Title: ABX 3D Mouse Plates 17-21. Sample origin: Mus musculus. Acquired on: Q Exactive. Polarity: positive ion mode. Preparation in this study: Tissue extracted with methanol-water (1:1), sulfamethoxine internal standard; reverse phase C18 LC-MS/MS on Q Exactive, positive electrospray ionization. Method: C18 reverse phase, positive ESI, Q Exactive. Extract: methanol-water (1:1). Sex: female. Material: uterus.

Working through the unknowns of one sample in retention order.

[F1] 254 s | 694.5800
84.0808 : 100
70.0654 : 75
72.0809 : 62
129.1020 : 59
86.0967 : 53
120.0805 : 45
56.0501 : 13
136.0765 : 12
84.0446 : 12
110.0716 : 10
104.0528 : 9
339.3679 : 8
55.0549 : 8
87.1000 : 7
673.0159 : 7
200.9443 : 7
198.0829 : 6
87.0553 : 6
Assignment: By mass alone: 129.1020 C6H13N2O+, 120.0805 C8H10N+, 110.0716 C5H8N3+, 87.0553 C3H7N2O+, 86.0967 C5H12N+, 84.0808 C5H10N+, 84.0446 C4H6NO+, 72.0809 C4H10N+, 70.0654 C4H8N+, 56.0501 C3H6N+, 55.0549 C4H7+. Commonly read as 120.0805 (phenylalanine immonium), 86.0967 (leucine or isoleucine immonium), 84.0808 (lysine or pipecolate immonium), though other structures fit. No confident formula. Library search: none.

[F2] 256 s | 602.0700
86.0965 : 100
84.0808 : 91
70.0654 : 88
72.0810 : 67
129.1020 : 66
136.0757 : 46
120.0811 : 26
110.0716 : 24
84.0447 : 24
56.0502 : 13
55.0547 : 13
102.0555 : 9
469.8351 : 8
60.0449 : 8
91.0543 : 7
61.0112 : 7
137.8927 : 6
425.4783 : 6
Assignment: By mass alone: 136.0757 C8H10NO+, 129.1020 C6H13N2O+, 120.0811 C8H10N+, 110.0716 C5H8N3+, 102.0555 C4H8NO2+, 91.0543 C7H7+, 86.0965 C5H12N+, 84.0808 C5H10N+, 84.0447 C4H6NO+, 72.0810 C4H10N+, 70.0654 C4H8N+, 60.0449 C2H6NO+, 55.0547 C4H7+. Commonly read as 136.0757 (tyrosine immonium), 120.0811 (phenylalanine immonium), 110.0716 (histidine immonium), though other structures fit. No confident formula. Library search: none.

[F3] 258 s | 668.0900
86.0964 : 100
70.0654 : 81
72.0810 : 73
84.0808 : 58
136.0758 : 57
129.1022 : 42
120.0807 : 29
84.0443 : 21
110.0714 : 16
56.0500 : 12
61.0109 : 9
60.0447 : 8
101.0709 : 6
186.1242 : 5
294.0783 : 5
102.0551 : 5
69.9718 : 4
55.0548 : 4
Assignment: By mass alone: 136.0758 C8H10NO+, 129.1022 C6H13N2O+, 120.0807 C8H10N+, 110.0714 C5H8N3+, 101.0709 C4H9N2O+, 86.0964 C5H12N+, 84.0808 C5H10N+, 84.0443 C4H6NO+, 72.0810 C4H10N+, 70.0654 C4H8N+, 60.0447 C2H6NO+, 56.0500 C3H6N+. Commonly read as 136.0758 (tyrosine immonium), 120.0807 (phenylalanine immonium), 110.0714 (histidine immonium), though other structures fit. Formula candidates: C18H26N3O24+ (92% of fragment height). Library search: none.

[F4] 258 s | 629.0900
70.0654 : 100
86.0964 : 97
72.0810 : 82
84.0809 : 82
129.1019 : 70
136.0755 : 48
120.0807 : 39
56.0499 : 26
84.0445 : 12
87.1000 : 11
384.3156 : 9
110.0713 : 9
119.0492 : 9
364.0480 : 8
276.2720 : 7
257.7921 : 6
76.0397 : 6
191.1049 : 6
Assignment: By mass alone: 136.0755 C8H10NO+, 129.1019 C6H13N2O+, 120.0807 C8H10N+, 110.0713 C5H8N3+, 86.0964 C5H12N+, 84.0809 C5H10N+, 84.0445 C4H6NO+, 76.0397 C2H6NO2+, 72.0810 C4H10N+, 70.0654 C4H8N+, 56.0499 C3H6N+. Commonly read as 136.0755 (tyrosine immonium), 120.0807 (phenylalanine immonium), 86.0964 (leucine or isoleucine immonium), though other structures fit. No confident formula. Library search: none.

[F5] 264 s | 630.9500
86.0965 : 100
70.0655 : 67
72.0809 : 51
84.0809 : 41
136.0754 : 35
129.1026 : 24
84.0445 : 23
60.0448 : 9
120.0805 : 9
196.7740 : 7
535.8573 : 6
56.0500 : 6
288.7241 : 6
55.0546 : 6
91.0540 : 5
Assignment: By mass alone: 136.0754 C8H10NO+, 129.1026 C6H13N2O+, 120.0805 C8H10N+, 91.0540 C7H7+, 86.0965 C5H12N+, 84.0809 C5H10N+, 84.0445 C4H6NO+, 72.0809 C4H10N+, 70.0655 C4H8N+, 60.0448 C2H6NO+, 56.0500 C3H6N+, 55.0546 C4H7+. Commonly read as 136.0754 (tyrosine immonium), 86.0965 (leucine or isoleucine immonium), 84.0809 (lysine or pipecolate immonium), though other structures fit. No confident formula. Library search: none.

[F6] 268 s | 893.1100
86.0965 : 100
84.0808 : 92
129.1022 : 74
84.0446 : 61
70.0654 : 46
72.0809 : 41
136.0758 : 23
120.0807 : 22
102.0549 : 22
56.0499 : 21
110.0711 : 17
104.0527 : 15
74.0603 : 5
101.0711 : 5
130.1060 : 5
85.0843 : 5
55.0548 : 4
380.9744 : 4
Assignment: By mass alone: 136.0758 C8H10NO+, 129.1022 C6H13N2O+, 120.0807 C8H10N+, 110.0711 C5H8N3+, 102.0549 C4H8NO2+, 86.0965 C5H12N+, 84.0808 C5H10N+, 84.0446 C4H6NO+, 74.0603 C3H8NO+, 72.0809 C4H10N+, 70.0654 C4H8N+, 56.0499 C3H6N+. Commonly read as 136.0758 (tyrosine immonium), 120.0807 (phenylalanine immonium), 110.0711 (histidine immonium), though other structures fit. No confident formula. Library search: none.

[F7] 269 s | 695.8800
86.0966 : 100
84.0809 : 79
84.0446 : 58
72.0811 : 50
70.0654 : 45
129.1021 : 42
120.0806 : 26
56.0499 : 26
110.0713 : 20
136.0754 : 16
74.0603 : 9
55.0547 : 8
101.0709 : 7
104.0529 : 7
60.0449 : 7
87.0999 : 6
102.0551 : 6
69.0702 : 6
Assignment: By mass alone: 136.0754 C8H10NO+, 129.1021 C6H13N2O+, 120.0806 C8H10N+, 110.0713 C5H8N3+, 102.0551 C4H8NO2+, 101.0709 C4H9N2O+, 86.0966 C5H12N+, 84.0809 C5H10N+, 84.0446 C4H6NO+, 74.0603 C3H8NO+, 72.0811 C4H10N+, 70.0654 C4H8N+, 69.0702 C5H9+, 60.0449 C2H6NO+, 56.0499 C3H6N+, 55.0547 C4H7+. Commonly read as 136.0754 (tyrosine immonium), 120.0806 (phenylalanine immonium), 110.0713 (histidine immonium), though other structures fit. No confident formula. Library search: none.

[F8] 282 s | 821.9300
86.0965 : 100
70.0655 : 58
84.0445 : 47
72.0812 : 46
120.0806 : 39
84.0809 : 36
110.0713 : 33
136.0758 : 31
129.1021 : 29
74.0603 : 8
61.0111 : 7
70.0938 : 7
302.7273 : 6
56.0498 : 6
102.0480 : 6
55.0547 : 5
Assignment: By mass alone: 136.0758 C8H10NO+, 129.1021 C6H13N2O+, 120.0806 C8H10N+, 110.0713 C5H8N3+, 86.0965 C5H12N+, 84.0809 C5H10N+, 84.0445 C4H6NO+, 74.0603 C3H8NO+, 72.0812 C4H10N+, 70.0655 C4H8N+, 56.0498 C3H6N+, 55.0547 C4H7+. Commonly read as 136.0758 (tyrosine immonium), 120.0806 (phenylalanine immonium), 110.0713 (histidine immonium), though other structures fit. No confident formula. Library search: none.
